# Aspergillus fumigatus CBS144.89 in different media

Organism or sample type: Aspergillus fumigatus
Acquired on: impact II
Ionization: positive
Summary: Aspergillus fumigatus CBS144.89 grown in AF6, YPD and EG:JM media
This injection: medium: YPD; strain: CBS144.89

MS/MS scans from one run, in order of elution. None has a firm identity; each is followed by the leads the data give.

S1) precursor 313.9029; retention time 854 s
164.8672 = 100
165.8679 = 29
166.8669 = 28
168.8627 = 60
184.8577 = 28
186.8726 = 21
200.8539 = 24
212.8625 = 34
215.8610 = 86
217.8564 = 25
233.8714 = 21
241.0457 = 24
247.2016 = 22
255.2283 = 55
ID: Likely inorganic or metal-containing ion. Confidence 0.80.

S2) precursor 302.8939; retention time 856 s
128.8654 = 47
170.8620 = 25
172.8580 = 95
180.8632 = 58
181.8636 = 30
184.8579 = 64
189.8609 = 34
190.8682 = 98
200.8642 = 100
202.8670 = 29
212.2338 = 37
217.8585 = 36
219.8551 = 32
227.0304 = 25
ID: Likely inorganic or metal-containing ion. Confidence 0.65.

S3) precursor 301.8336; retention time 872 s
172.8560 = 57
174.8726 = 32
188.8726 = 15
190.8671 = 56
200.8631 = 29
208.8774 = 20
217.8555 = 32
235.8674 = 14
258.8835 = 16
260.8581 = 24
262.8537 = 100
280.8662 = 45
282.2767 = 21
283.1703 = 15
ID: Likely inorganic or metal-containing ion. Confidence 0.80.

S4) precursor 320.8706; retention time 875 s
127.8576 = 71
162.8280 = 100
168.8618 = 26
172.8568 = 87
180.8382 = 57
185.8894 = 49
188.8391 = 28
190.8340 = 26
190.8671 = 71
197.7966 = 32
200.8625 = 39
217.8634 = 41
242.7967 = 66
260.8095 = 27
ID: Likely inorganic or metal-containing ion. Confidence 0.65.
